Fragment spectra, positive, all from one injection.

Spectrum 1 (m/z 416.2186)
{"peakList": [[273.1233, 100, "C15H17N2O3+"], [255.1123, 13, "C15H15N2O2+"], [416.2177, 10, "precursor"], [126.0913, 8, "C7H12NO+"], [86.0964, 7, "C5H12N+"], [83.0856, 4], [70.0654, 3]]}
Best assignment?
Ion formula probably C22H30N3O5+. Observed at 172 s.

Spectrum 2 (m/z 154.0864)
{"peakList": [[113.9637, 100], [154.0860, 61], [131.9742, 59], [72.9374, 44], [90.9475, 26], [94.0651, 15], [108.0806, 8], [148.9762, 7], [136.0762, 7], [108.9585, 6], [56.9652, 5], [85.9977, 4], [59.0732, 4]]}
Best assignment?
Composition C8H12NO2+; not identified further. This scan alone may not settle the call. Much of the strong signal is not assigned to this ion. Observed at 192 s.

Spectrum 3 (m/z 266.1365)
{"peakList": [[234.1101, 100, "C11H17NNaO3+ (loss of CH4O)"], [266.1359, 35, "precursor"], [248.1257, 8, "C12H19NNaO3+ (loss of H2O)"]]}
What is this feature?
Ion formula probably C12H21NNaO4+. Observed at 197 s.

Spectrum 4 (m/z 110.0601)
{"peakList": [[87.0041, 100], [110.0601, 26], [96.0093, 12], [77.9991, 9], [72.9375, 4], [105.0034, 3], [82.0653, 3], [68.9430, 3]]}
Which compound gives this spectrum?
Ion formula probably C6H8NO+. This scan alone may not settle the call. Much of the strong signal is not assigned to this ion. Observed at 175 s.

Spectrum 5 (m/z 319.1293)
{"peakList": [[124.0756, 100, "C7H10NO+"], [283.1080, 90, "C16H15N2O3+ (loss of 2 H2O)"], [150.0913, 84, "C9H12NO+"], [195.0894, 80, "C10H13NO3+•"], [241.0970, 80, "C14H13N2O2+ (loss of C2H6O3)"], [196.0968, 50, "C10H14NO3+"], [256.0969, 49, "C15H14NO3+ (loss of CH5NO2)"], [301.1545, 46], [178.0864, 35, "C10H12NO2+"], [229.0989, 25], [86.0963, 18, "C5H12N+"], [196.0797, 17], [128.1437, 16]]}
Which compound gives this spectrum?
C16H19N2O5+; most likely C16H18N2O5 as [M+H]+. No structure assigned. Observed at 189 s.
Ranked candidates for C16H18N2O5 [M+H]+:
- C=CC1=C(C)C(=O)NC1(O)C=C1NC(=O)C(CCC(=O)O)=C1C 0.14
- C=CC1=C(C)C(O)(C=C2NC(=O)C(CCC(=O)O)=C2C)NC1=O 0.04
- C=CC1=C(C)C(=O)NC1=CC1(O)NC(=O)C(CCC(=O)O)=C1C 0.04
- not listed 0.78

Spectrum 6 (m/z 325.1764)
{"peakList": [[164.0706, 100, "C9H10NO2+"], [182.0812, 63, "C9H12NO3+"], [126.0915, 16, "C7H12NO+"], [136.0757, 13, "C8H10NO+"], [83.0857, 7, "C6H11+"]]}
Best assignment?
Ion formula probably C16H25N2O5+. This spectrum alone may not be enough to confirm it. Observed at 172 s.

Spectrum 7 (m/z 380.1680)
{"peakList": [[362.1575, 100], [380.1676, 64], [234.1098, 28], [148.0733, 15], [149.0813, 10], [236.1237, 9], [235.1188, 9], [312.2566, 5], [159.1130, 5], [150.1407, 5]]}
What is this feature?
Candidate ion formulas, none certain: C15H22N7O5+ (93% of fragment height). Neutral losses: H2O to 362.1575, C6H10O4 to 234.1098. By mass alone: 159.1130 C7H15N2O2+, 149.0813 C6H13O4+. Observed at 196 s.

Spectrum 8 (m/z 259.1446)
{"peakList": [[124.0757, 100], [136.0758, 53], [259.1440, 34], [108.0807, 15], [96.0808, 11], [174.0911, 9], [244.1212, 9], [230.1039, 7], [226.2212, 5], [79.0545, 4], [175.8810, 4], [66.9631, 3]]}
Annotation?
Candidate ion formulas, none certain: C15H19N2O2+ (79% of fragment height). The first would be C15H18N2O2 as [M+H]+. Under C15H19N2O2+: fragment formulas: 174.0911 C11H12NO+, 136.0758 C8H10NO+, 124.0757 C7H10NO+, 108.0807 C7H10N+, 96.0808 C6H10N+, 79.0545 C6H7+. Observed at 178 s.

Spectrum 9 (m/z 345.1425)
{"peakList": [[345.1419, 100, "precursor"], [204.0631, 39, "C9H11NNaO3+"], [86.0965, 28, "C5H12N+"], [185.1648, 9], [238.0387, 7], [87.0996, 7], [72.0810, 6, "C4H10N+"], [207.0494, 6, "C8H10NNaO4+•"], [186.1674, 6], [206.0419, 4, "C8H9NNaO4+"], [70.0655, 3, "C4H8N+"], [332.2963, 3], [116.1058, 2], [50.8951, 2], [76.0125, 2]]}
Annotation?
Ion formula probably C16H22N2NaO5+. This scan alone may not settle the call. Observed at 171 s.

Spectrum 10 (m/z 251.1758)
{"peakList": [[192.1382, 100, "C12H18NO+ (loss of C2H5NO)"], [251.1755, 48, "precursor"], [209.1651, 15, "C12H21N2O+ (loss of C2H2O)"], [83.0857, 7, "C6H11+"], [164.1438, 5, "C11H18N+ (loss of C3H5NO2)"], [84.0808, 4], [126.0913, 3]]}
What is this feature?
Ion formula probably C14H23N2O2+. Observed at 184 s.
Ranked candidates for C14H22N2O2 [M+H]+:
- CC(=O)NCC1C(C)CC2C1CC(=O)N2C1CC1 0.05
- N-(6-acetamidocyclodeca-3,8-dien-1-yl)acetamide, CC(=O)NC1CC=CCC(NC(C)=O)CC=CC1 0.04
- N-(3-acetamido-1-adamantyl)acetamide, CC(=O)NC12CC3CC(C1)CC(NC(C)=O)(C3)C2 0.04
- CC(=O)N1CCC2CC(=O)N(C3CC3)CCC2C1 0.03
- not listed 0.84

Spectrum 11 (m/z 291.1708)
{"peakList": [[126.0913, 100, "C7H12NO+"], [83.0856, 52, "C6H11+"], [166.0865, 30, "C9H12NO2+"], [55.0547, 16, "C4H7+"], [291.1707, 14, "precursor"], [138.0911, 7, "C8H12NO+"], [273.1260, 4], [95.0855, 3]]}
Annotation?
Ion formula probably C16H23N2O3+. Observed at 197 s.

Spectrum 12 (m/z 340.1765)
{"peakList": [[126.0914, 100, "C7H12NO+"], [83.0857, 41, "C6H11+"], [55.0548, 18, "C4H7+"], [340.1756, 16, "precursor"], [86.0966, 6, "C5H12N+"], [199.1808, 5], [212.1284, 4, "C11H18NO3+"], [323.0986, 3]]}
What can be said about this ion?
Ion formula probably C17H26NO6+. Observed at 197 s.

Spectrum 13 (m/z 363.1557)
{"peakList": [[194.0812, 100, "C10H12NO3+"], [152.0707, 51, "C8H10NO2+"], [166.0861, 47, "C9H12NO2+"], [303.1347, 15, "C16H19N2O4+ (loss of C2H4O2)"], [275.1386, 14, "C15H19N2O3+ (loss of C3H4O3)"], [345.1429, 9], [280.6991, 6], [354.0966, 6], [122.0968, 6, "C8H12N+"], [168.0654, 6, "C8H10NO3+"], [175.0184, 6], [350.2700, 6], [187.9730, 5], [94.0643, 5, "C6H8N+"], [75.0424, 5], [69.0653, 4], [57.0309, 4]]}
Identity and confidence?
Ion formula probably C18H23N2O6+. Observed at 175 s.

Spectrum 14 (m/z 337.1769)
{"peakList": [[166.0864, 100, "C9H12NO2+"], [148.0755, 42, "C9H10NO+"], [194.0814, 38, "C10H12NO3+"], [168.0475, 35], [273.1596, 23, "C16H21N2O2+ (loss of CH2O2 + H2O)"], [126.0913, 22, "C7H12NO+"], [231.1495, 21, "C14H19N2O+"], [136.0757, 18, "C8H10NO+"], [154.0859, 15, "C8H12NO2+"], [152.0711, 15, "C8H10NO2+"], [94.0651, 14, "C6H8N+"], [319.1636, 14], [291.1710, 12, "C16H23N2O3+ (loss of CH2O2)"], [83.0857, 12, "C6H11+"], [138.0915, 10, "C8H12NO+"], [182.0823, 9], [212.0912, 8, "C10H14NO4+"], [164.0708, 8, "C9H10NO2+"]]}
Identity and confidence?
C17H25N2O5+; most likely C17H24N2O5 as [M+H]+. No structure assigned. Observed at 192 s.

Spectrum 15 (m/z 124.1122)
{"peakList": [[124.1121, 100, "precursor"], [96.0808, 91, "C6H10N+ (loss of C2H4)"], [55.9349, 19], [95.0729, 15], [79.0544, 13, "C6H7+ (loss of C2H7N)"], [81.0574, 12], [81.0700, 9, "C6H9+ (loss of C2H5N)"], [64.9275, 8], [97.0074, 7], [56.9652, 6], [83.0607, 6], [116.9724, 5], [69.0337, 4], [82.0654, 4, "C5H8N+ (loss of C3H6)"], [100.0507, 4], [80.0497, 4, "C5H6N+ (loss of C3H8)"], [62.0008, 4], [66.9293, 3]]}
What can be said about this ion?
C8H14N+; most likely C8H13N as [M+H]+. No structure assigned. Observed at 182 s.

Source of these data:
Source given for the study: environmental samples
Mass spectrometer: Q Exactive
Preparation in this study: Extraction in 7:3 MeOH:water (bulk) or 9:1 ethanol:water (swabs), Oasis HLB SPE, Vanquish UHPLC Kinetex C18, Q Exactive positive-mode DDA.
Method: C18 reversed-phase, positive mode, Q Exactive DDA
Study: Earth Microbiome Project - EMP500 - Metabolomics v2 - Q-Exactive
